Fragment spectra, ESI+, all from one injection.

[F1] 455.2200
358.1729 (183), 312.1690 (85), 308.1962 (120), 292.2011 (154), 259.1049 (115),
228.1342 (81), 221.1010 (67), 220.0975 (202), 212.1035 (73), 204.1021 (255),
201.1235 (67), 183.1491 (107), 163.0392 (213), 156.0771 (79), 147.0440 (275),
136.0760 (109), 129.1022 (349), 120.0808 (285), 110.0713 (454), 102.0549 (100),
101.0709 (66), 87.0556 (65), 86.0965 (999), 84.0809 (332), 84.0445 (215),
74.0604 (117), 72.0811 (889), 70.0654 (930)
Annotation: Low-mass fragments fit 136.0760 C8H10NO+, 120.0808 C8H10N+, 110.0713 C5H8N3+, 102.0549 C4H8NO2+, 101.0709 C4H9N2O+, 87.0556 C3H7N2O+, 86.0965 C5H12N+, 84.0809 C5H10N+, 84.0445 C4H6NO+, 74.0604 C3H8NO+, 72.0811 C4H10N+, 70.0654 C4H8N+. Often a marker: 120.0808 (phenylalanine immonium), 110.0713 (histidine immonium), 86.0965 (leucine or isoleucine immonium); isomers are possible. No formula scored well. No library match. RT = 2.7 min

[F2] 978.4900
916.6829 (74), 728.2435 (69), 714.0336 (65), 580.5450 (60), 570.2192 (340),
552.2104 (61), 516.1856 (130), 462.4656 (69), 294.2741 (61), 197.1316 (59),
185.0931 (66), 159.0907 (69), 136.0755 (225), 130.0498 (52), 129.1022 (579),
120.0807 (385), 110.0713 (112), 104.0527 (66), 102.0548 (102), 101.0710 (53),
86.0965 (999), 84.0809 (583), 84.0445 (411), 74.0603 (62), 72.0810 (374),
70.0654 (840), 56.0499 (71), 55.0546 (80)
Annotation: Low-mass fragments fit 136.0755 C8H10NO+, 130.0498 C5H8NO3+, 120.0807 C8H10N+, 110.0713 C5H8N3+, 102.0548 C4H8NO2+, 101.0710 C4H9N2O+, 86.0965 C5H12N+, 84.0809 C5H10N+, 84.0445 C4H6NO+, 74.0603 C3H8NO+, 72.0810 C4H10N+, 70.0654 C4H8N+, 56.0499 C3H6N+, 55.0546 C4H7+. Often a marker: 136.0755 (tyrosine immonium), 120.0807 (phenylalanine immonium), 86.0965 (leucine or isoleucine immonium); isomers are possible. No formula scored well. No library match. RT = 4.4 min

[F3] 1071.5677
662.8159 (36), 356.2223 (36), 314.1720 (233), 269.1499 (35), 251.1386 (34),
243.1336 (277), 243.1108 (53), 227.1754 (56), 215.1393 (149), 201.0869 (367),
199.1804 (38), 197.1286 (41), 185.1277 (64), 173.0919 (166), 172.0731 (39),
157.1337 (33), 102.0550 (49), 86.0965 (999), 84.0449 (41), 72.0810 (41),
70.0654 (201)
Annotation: Low-mass fragments fit 173.0919 C7H13N2O3+, 86.0965 C5H12N+, 70.0654 C4H8N+. Often a marker: 86.0965 (leucine or isoleucine immonium), 70.0654 (proline immonium); isomers are possible. No formula scored well. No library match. RT = 3.2 min

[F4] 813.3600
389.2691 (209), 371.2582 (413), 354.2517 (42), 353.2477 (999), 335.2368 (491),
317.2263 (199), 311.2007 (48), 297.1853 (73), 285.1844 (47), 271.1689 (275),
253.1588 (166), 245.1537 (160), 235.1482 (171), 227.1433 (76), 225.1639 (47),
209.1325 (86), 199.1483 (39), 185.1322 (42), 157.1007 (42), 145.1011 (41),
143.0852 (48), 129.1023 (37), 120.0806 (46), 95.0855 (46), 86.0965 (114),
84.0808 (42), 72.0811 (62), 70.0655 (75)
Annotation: Low-mass fragments fit 86.0965 C5H12N+, 72.0811 C4H10N+, 70.0655 C4H8N+. No formula scored well. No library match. RT = 4.5 min

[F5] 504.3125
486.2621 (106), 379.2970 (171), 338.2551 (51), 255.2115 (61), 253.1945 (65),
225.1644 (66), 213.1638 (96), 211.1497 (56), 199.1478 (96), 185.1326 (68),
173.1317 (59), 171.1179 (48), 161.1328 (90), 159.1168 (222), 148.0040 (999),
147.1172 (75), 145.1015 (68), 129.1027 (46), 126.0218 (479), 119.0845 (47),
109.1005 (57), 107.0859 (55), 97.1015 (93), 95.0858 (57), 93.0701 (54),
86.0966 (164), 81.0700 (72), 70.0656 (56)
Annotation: Low-mass fragments fit 173.1317 C13H17+, 161.1328 C12H17+, 159.1168 C12H15+, 147.1172 C11H15+, 145.1015 C11H13+, 109.1005 C8H13+, 107.0859 C8H11+, 97.1015 C7H13+, 95.0858 C7H11+, 93.0701 C7H9+, 86.0966 C5H12N+, 81.0700 C6H9+, 70.0656 C4H8N+. Often a marker: 86.0966 (leucine or isoleucine immonium); isomers are possible. No formula scored well. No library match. RT = 4.4 min

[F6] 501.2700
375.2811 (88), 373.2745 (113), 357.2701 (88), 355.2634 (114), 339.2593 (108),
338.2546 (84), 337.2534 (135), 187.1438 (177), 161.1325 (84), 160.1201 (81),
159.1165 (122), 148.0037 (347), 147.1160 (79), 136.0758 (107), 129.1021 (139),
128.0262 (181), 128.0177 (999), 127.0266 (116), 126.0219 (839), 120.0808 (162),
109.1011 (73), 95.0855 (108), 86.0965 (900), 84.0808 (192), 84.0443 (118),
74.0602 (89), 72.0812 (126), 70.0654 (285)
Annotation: Tentative composition C26H37N4O6+. This ion alone may not settle the call. RT = 3.5 min.
Fragment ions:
  373.2745: C24H37O3+
  355.2634: C24H35O2+
  337.2534: C24H33O+
  187.1438: C9H19N2O2+
  161.1325: C12H17+
  159.1165: C12H15+
  147.1160: C11H15+
  136.0758: C8H10NO+
  120.0808: C8H10N+
  109.1011: C8H13+
  95.0855: C7H11+
  86.0965: C5H12N+
  84.0808: C5H10N+
  84.0443: C4H6NO+
  74.0602: C3H8NO+
  72.0812: C4H10N+
  70.0654: C4H8N+

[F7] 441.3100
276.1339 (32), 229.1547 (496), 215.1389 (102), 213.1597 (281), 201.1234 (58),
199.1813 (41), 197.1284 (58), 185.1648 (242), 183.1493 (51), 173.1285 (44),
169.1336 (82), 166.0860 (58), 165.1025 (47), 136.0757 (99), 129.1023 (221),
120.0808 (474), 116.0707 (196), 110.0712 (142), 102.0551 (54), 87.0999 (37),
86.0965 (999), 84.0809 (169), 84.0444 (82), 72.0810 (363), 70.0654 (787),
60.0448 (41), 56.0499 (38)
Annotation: Low-mass fragments fit 169.1336 C9H17N2O+, 136.0757 C8H10NO+, 120.0808 C8H10N+, 116.0707 C5H10NO2+, 110.0712 C5H8N3+, 102.0551 C4H8NO2+, 86.0965 C5H12N+, 84.0809 C5H10N+, 84.0444 C4H6NO+, 72.0810 C4H10N+, 70.0654 C4H8N+. Often a marker: 120.0808 (phenylalanine immonium), 86.0965 (leucine or isoleucine immonium), 84.0809 (lysine or pipecolate immonium); isomers are possible. Candidate ion formulas, none certain: C27H41N2O3+, score 0.43. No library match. RT = 3.0 min

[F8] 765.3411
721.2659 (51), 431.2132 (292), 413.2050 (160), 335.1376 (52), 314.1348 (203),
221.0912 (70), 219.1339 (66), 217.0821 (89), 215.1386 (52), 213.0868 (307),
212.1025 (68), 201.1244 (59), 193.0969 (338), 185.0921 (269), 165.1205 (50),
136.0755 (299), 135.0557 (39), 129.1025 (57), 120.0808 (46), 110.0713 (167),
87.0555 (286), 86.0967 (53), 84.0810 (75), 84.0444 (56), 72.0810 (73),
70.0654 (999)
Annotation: Likely formula C33H48N8O13 ([M+H]+, ion C33H49N8O13+). RT = 2.3 min.
Ranked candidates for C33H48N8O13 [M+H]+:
  CC(C)C(NC(=O)C(NC(=O)C(CC(=O)O)NC(=O)C1CCCN1C(=O)C(CC(N)=O)NC(=O)C(Cc1ccc(O)cc1)NC(=O)CN)C(C)O)C(=O)O (in silico) (10%)
  none of these (90%)
Fragment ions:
  221.0912: C11H13N2O3+
  219.1339: C9H19N2O4+
  217.0821: C8H13N2O5+
  215.1386: C10H19N2O3+
  213.0868: C9H13N2O4+
  212.1025: C9H14N3O3+
  201.1244: C9H17N2O3+
  193.0969: C10H13N2O2+
  185.0921: C8H13N2O3+
  136.0755: C8H10NO+
  120.0808: C8H10N+
  110.0713: C5H8N3+
  87.0555: C3H7N2O+
  86.0967: C5H12N+
  84.0810: C5H10N+
  84.0444: C4H6NO+
  72.0810: C4H10N+
  70.0654: C4H8N+

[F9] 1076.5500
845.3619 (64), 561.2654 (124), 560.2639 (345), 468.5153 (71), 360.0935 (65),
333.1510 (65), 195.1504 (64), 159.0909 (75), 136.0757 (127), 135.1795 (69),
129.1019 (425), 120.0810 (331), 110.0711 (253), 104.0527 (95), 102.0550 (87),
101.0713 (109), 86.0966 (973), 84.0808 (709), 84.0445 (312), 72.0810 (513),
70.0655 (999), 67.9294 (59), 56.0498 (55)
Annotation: Low-mass fragments fit 136.0757 C8H10NO+, 120.0810 C8H10N+, 110.0711 C5H8N3+, 102.0550 C4H8NO2+, 101.0713 C4H9N2O+, 86.0966 C5H12N+, 84.0808 C5H10N+, 84.0445 C4H6NO+, 72.0810 C4H10N+, 70.0655 C4H8N+, 56.0498 C3H6N+. Often a marker: 120.0810 (phenylalanine immonium), 110.0711 (histidine immonium), 86.0966 (leucine or isoleucine immonium); isomers are possible. No formula scored well. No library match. RT = 4.5 min

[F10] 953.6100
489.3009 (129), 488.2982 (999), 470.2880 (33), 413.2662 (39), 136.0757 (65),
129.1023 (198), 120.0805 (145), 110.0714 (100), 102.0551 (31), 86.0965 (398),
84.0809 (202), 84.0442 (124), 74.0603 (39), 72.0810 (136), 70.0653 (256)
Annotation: Low-mass fragments fit 136.0757 C8H10NO+, 120.0805 C8H10N+, 110.0714 C5H8N3+, 86.0965 C5H12N+, 84.0809 C5H10N+, 84.0442 C4H6NO+, 72.0810 C4H10N+, 70.0653 C4H8N+. Often a marker: 86.0965 (leucine or isoleucine immonium), 84.0809 (lysine or pipecolate immonium), 70.0653 (proline immonium); isomers are possible. No formula scored well. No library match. RT = 4.4 min

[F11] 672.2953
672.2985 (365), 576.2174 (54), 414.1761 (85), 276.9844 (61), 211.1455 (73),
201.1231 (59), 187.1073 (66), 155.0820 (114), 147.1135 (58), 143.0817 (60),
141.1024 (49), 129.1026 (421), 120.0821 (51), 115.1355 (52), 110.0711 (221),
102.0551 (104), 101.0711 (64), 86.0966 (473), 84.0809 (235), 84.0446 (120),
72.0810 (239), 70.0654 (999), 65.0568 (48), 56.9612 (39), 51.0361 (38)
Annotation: Low-mass fragments fit 143.0817 C6H11N2O2+, 110.0711 C5H8N3+, 102.0551 C4H8NO2+, 101.0711 C4H9N2O+, 86.0966 C5H12N+, 84.0809 C5H10N+, 84.0446 C4H6NO+, 72.0810 C4H10N+, 70.0654 C4H8N+. Often a marker: 110.0711 (histidine immonium), 86.0966 (leucine or isoleucine immonium), 84.0809 (lysine or pipecolate immonium); isomers are possible. No formula scored well. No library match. RT = 2.2 min

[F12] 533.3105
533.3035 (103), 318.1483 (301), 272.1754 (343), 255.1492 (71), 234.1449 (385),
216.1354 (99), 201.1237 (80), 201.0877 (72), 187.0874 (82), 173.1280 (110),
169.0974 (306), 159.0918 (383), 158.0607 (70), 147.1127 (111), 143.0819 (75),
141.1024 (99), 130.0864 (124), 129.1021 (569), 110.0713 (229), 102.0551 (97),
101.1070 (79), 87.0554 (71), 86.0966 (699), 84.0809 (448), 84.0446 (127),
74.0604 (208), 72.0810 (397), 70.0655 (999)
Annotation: Low-mass fragments fit 169.0974 C8H13N2O2+, 159.0918 C10H11N2+, 147.1127 C6H15N2O2+, 143.0819 C6H11N2O2+, 141.1024 C7H13N2O+, 130.0864 C6H12NO2+, 110.0713 C5H8N3+, 102.0551 C4H8NO2+, 101.1070 C5H13N2+, 87.0554 C3H7N2O+, 86.0966 C5H12N+, 84.0809 C5H10N+, 84.0446 C4H6NO+, 74.0604 C3H8NO+, 72.0810 C4H10N+, 70.0655 C4H8N+. Often a marker: 159.0918 (tryptophan immonium), 110.0713 (histidine immonium), 86.0966 (leucine or isoleucine immonium); isomers are possible. No formula scored well. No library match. RT = 0.9 min

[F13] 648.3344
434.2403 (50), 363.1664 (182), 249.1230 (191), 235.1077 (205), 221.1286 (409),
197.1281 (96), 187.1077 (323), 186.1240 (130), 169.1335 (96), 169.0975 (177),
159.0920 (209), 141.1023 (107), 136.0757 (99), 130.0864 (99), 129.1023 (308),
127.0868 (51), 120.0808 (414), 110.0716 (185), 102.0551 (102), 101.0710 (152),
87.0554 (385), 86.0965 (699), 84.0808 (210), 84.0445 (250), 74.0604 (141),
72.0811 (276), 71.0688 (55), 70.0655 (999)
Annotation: Low-mass fragments fit 169.0975 C8H13N2O2+, 159.0920 C10H11N2+, 141.1023 C7H13N2O+, 136.0757 C8H10NO+, 130.0864 C6H12NO2+, 127.0868 C6H11N2O+, 120.0808 C8H10N+, 102.0551 C4H8NO2+, 101.0710 C4H9N2O+, 87.0554 C3H7N2O+, 86.0965 C5H12N+, 84.0808 C5H10N+, 84.0445 C4H6NO+, 74.0604 C3H8NO+, 72.0811 C4H10N+, 70.0655 C4H8N+. Often a marker: 159.0920 (tryptophan immonium), 120.0808 (phenylalanine immonium), 86.0965 (leucine or isoleucine immonium); isomers are possible. Candidate ion formulas, none certain: C29H50N3O13+, score 0.09. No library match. RT = 2.7 min

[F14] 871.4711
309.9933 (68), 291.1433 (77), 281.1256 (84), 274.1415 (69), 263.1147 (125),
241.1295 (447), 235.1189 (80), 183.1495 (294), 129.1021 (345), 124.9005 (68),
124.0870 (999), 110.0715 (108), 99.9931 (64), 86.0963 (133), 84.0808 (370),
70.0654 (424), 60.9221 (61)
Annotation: Low-mass fragments fit 124.0870 C6H10N3+, 86.0963 C5H12N+, 84.0808 C5H10N+, 70.0654 C4H8N+. Often a marker: 84.0808 (lysine or pipecolate immonium), 70.0654 (proline immonium); isomers are possible. No formula scored well. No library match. RT = 2.1 min

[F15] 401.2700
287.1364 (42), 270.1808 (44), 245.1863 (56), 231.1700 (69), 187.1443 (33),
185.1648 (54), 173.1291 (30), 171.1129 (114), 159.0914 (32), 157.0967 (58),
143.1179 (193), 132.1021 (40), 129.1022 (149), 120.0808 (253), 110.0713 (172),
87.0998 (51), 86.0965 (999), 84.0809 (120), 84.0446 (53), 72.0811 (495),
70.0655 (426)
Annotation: Low-mass fragments fit 171.1129 C8H15N2O2+, 143.1179 C7H15N2O+, 120.0808 C8H10N+, 110.0713 C5H8N3+, 86.0965 C5H12N+, 84.0809 C5H10N+, 84.0446 C4H6NO+, 72.0811 C4H10N+, 70.0655 C4H8N+. Often a marker: 120.0808 (phenylalanine immonium), 110.0713 (histidine immonium), 86.0965 (leucine or isoleucine immonium); isomers are possible. No formula scored well. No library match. RT = 3.0 min

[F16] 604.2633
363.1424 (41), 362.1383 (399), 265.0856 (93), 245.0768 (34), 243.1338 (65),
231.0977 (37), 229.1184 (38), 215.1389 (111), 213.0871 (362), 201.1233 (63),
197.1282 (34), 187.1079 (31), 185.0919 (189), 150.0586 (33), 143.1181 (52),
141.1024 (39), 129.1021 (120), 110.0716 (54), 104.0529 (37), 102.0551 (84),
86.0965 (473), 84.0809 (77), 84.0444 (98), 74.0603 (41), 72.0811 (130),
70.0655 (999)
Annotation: Likely formula C25H41N5O10S ([M+H]+, ion C25H42N5O10S+). RT = 2.4 min.
Fragment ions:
  243.1338: C11H19N2O4+
  215.1389: C10H19N2O3+
  213.0871: C9H13N2O4+
  201.1233: C9H17N2O3+
  185.0919: C8H13N2O3+
  143.1181: C7H15N2O+
  110.0716: C5H8N3+
  102.0551: C4H8NO2+
  86.0965: C5H12N+
  84.0809: C5H10N+
  84.0444: C4H6NO+
  74.0603: C3H8NO+
  72.0811: C4H10N+
  70.0655: C4H8N+

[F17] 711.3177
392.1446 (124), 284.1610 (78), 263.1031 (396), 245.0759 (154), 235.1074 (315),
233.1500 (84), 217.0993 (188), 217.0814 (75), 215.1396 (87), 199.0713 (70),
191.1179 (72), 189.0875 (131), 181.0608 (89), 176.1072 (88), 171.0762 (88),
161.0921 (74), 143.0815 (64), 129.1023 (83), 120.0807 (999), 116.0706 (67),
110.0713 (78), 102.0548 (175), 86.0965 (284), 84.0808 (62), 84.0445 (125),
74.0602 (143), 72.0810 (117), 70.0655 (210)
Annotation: Likely formula C31H46N6O13 ([M+H]+, ion C31H47N6O13+). This scan alone may not settle the call. RT = 2.6 min.
Fragment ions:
  392.1446: C18H22N3O7+
  284.1610: C13H22N3O4+
  245.0759: C9H13N2O6+
  235.1074: C12H15N2O3+
  217.0814: C8H13N2O5+
  215.1396: C10H19N2O3+
  199.0713: C8H11N2O4+
  191.1179: C11H15N2O+
  181.0608: C8H9N2O3+
  176.1072: C11H14NO+
  171.0762: C7H11N2O3+
  161.0921: C6H13N2O3+
  143.0815: C6H11N2O2+
  120.0807: C8H10N+
  116.0706: C5H10NO2+
  110.0713: C5H8N3+
  102.0548: C4H8NO2+
  86.0965: C5H12N+
  84.0808: C5H10N+
  84.0445: C4H6NO+
  74.0602: C3H8NO+
  72.0810: C4H10N+
  70.0655: C4H8N+

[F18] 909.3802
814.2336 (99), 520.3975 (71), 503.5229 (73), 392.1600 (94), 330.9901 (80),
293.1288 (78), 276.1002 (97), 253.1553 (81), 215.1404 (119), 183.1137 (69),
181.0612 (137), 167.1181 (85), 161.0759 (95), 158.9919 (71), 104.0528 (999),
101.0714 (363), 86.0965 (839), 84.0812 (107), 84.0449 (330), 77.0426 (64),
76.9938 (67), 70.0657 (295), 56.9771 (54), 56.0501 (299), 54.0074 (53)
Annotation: Low-mass fragments fit 167.1181 C9H15N2O+, 101.0714 C4H9N2O+, 86.0965 C5H12N+, 84.0812 C5H10N+, 84.0449 C4H6NO+, 70.0657 C4H8N+, 56.0501 C3H6N+. Often a marker: 86.0965 (leucine or isoleucine immonium), 84.0449 (glutamate or glutamine fragment), 70.0657 (proline immonium); isomers are possible. No formula scored well. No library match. RT = 2.5 min

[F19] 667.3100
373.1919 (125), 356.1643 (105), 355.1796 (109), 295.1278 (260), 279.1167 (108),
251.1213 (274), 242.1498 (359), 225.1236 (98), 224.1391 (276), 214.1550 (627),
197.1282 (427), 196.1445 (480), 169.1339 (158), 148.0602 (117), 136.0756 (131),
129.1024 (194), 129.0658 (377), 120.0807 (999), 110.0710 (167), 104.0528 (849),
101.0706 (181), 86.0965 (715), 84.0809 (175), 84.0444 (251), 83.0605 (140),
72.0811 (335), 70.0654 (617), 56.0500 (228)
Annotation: Tentative composition C33H43N6O9+. This spectrum alone may not be enough to confirm it. RT = 3.0 min.
Fragment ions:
  356.1643: C24H22NO2+
  355.1796: C24H23N2O+
  279.1167: C22H15+
  242.1498: C11H20N3O3+
  225.1236: C11H17N2O3+
  224.1391: C11H18N3O2+
  214.1550: C10H20N3O2+
  197.1282: C10H17N2O2+
  196.1445: C10H18N3O+
  169.1339: C9H17N2O+
  148.0602: C5H10NO4+
  136.0756: C8H10NO+
  129.0658: C5H9N2O2+
  120.0807: C8H10N+
  110.0710: C5H8N3+
  101.0706: C4H9N2O+
  86.0965: C5H12N+
  84.0809: C5H10N+
  84.0444: C4H6NO+
  83.0605: C4H7N2+
  72.0811: C4H10N+
  70.0654: C4H8N+
  56.0500: C3H6N+

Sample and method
Organism or sample type: Mus musculus
Acquired on: Q Exactive
Preparation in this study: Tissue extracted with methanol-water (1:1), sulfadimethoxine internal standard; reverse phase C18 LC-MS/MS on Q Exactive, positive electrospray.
Extract: methanol-water (1:1)
Material: jejunum
Method: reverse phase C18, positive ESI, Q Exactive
Title: ABX 3D Mouse Plates 1-16
